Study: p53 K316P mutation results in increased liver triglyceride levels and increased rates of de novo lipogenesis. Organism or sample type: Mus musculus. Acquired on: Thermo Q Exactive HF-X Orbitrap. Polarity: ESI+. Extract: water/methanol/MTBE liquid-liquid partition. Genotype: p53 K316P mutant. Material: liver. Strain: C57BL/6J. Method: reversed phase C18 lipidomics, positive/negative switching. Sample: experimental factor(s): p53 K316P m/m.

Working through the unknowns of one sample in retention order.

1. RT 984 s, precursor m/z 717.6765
55.055 17 C4H7+
57.071 52 C4H9+
67.055 28 C5H7+
69.071 35 C5H9+
71.086 45 C5H11+
81.070 40 C6H9+
83.086 39 C6H11+
85.102 30 C6H13+
95.086 56 C7H11+
97.102 34 C7H13+
109.101 35 C8H13+
111.117 18 C8H15+
135.117 15 C10H15+
717.675 100 C47H89O4+ (precursor)
Result: Tentative composition C47H89O4+.

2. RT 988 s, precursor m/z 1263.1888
93.071 36 C7H9+
95.086 100 C7H11+
105.070 21 C8H9+
107.086 53 C8H11+
109.101 70 C8H13+
119.086 27 C9H11+
121.101 71 C9H13+
123.117 55 C9H15+
135.117 42 C10H15+
147.117 28 C11H15+
149.133 45 C11H17+
161.133 27 C12H17+
163.148 22 C12H19+
214.930 24
Result: Tentative composition C90H152NO+. This ion alone may not settle the call.

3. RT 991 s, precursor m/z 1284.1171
95.086 44 C7H11+
102.128 19
109.101 33 C8H13+
123.116 23 C9H15+
135.117 26 C10H15+
147.116 35
149.133 22 C11H17+
161.132 37 C12H17+
175.147 25
302.212 28
369.352 81 C27H45+
370.356 35
787.385 18
1284.132 100 C90H148KO+ (precursor)
Result: C90H148KO+; most likely C90H148O as [M+K]+. No structure assigned. This ion alone may not settle the call.

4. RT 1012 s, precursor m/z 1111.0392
81.071 49 C6H9+
83.086 35 C6H11+
93.071 12 C7H9+
95.086 48 C7H11+
97.102 25 C7H13+
109.102 32 C8H13+
111.117 12 C8H15+
121.101 15 C9H13+
123.117 18 C9H15+
135.117 12 C10H15+
263.237 12 C18H31O+
601.520 100
811.754 82 C54H99O4+
813.771 87 C54H101O4+
Result: Composition C72H136NO6+; not identified further. Class: Glycerolipids.

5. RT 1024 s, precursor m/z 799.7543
57.071 42 C4H9+
67.055 39 C5H7+
69.071 69 C5H9+
71.086 28 C5H11+
81.070 62 C6H9+
83.086 72 C6H11+
95.086 78 C7H11+
97.102 64 C7H13+
109.101 38 C8H13+
111.117 25 C8H15+
121.102 26 C9H13+
135.117 24 C10H15+
461.470 29
799.757 100 C53H99O4+ (precursor)
Result: Tentative composition C53H99O4+.

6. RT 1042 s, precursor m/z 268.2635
57.071 1 C4H9+
58.066 1 C3H8N+
71.086 1 C5H11+
81.070 1 C6H9+
83.086 1 C6H11+
85.102 1 C6H13+
95.086 1 C7H11+
97.102 1 C7H13+
109.101 1 C8H13+
211.205 2
212.120 1
268.263 100 C17H34NO+ (precursor)
Result: Composition C17H34NO+; not identified further.

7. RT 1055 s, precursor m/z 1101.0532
81.070 24 C6H9+
83.086 23 C6H11+
85.102 13 C6H13+
95.086 35 C7H11+
97.102 26 C7H13+
109.101 24 C8H13+
123.117 10 C9H15+
265.251 11
302.213 18 C19H28NO2+
304.227 20 C19H30NO2+
489.503 23 C34H65O+
577.519 100
801.770 74 C53H101O4+
827.785 98 C55H103O4+
Result: Composition C71H138NO6+; not identified further. Class: Glycerolipids.

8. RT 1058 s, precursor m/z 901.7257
67.055 30 C5H7+
69.071 22 C5H9+
81.070 43 C6H9+
83.086 22 C6H11+
93.070 19 C7H9+
95.086 48 C7H11+
97.102 19 C7H13+
109.101 25 C8H13+
601.518 52 C37H70NaO4+
602.523 75
603.531 23
604.536 51
621.482 18
901.725 100 C57H98NaO6+ (precursor)
Result: Tentative composition C57H98NaO6+. The spectrum may be mixed.

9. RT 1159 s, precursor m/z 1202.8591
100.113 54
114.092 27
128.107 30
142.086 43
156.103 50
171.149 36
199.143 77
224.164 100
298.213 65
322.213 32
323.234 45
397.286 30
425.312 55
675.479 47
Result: Low-mass fragments fit 156.103 C8H14NO2+, 142.086 C7H12NO2+, 128.107 C7H14NO+, 114.092 C6H12NO+, 100.113 C6H14N+.
